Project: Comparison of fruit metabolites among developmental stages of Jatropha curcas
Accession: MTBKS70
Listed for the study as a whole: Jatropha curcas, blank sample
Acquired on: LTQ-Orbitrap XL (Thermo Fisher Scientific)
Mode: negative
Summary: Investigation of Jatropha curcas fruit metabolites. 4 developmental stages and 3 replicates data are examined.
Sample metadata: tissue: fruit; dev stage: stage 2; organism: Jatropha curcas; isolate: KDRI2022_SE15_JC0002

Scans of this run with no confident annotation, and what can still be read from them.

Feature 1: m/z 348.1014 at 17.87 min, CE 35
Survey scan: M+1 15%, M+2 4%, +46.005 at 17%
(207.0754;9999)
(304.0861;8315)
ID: Tentative composition C16H18N3O4S-. A better scan would help confirm this. Some main peaks are unassigned, so the spectrum may be mixed.

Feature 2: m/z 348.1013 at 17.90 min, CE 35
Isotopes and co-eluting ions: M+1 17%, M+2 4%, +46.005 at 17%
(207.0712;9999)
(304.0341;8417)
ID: Tentative composition C16H18N3O4S-. A better scan would help confirm this.

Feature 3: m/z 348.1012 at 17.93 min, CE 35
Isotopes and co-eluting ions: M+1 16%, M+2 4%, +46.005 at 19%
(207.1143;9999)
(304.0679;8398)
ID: [M-H]- of C16H19N3O4S; a weak lead is Ampicillin, CC1(C)SC2C(NC(=O)C(N)c3ccccc3)C(=O)N2C1C(=O)O or something close to it. A better scan would help confirm this. Estimated probability 0.54.
Annotated peaks: 304.0679 C15H14NO4S- (loss of CH4N2); 207.1143 C11H15N2O2-
Structure candidates for C16H19N3O4S [M-H]-, most likely first: Ampicillin, CC1(C)SC2C(NC(=O)C(N)c3ccccc3)C(=O)N2C1C(=O)O: 54%; Penicillin T, CC1(C)SC2C(NC(=O)Cc3ccc(N)cc3)C(=O)N2C1C(=O)O: 4%; not listed: 42%

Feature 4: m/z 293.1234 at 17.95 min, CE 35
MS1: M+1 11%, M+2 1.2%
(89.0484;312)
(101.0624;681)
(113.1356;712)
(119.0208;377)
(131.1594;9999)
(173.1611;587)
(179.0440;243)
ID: The ion is C12H21O8-. A better scan would help confirm this. Some main peaks are unassigned, so the spectrum may be mixed.

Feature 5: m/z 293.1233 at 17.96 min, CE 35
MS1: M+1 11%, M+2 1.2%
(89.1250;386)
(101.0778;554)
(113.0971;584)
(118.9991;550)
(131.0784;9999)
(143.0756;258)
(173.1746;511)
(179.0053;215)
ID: The ion is C12H21O8-. A better scan would help confirm this. Some main peaks are unassigned, so the spectrum may be mixed.

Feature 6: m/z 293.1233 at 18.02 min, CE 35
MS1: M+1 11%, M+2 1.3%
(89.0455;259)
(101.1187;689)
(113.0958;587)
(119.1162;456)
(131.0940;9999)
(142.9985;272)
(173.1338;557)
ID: The ion is C12H21O8-. A better scan would help confirm this. Some main peaks are unassigned, so the spectrum may be mixed.

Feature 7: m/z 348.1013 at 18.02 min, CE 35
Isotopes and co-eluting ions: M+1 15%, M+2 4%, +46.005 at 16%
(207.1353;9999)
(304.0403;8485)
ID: Tentative composition C16H18N3O4S-. A better scan would help confirm this. Some main peaks are unassigned, so the spectrum may be mixed.

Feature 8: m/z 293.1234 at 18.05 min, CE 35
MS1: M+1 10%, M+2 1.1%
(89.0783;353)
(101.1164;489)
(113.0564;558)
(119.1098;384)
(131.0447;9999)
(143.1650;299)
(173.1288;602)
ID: The ion is C12H21O8-. A better scan would help confirm this. Some main peaks are unassigned, so the spectrum may be mixed.
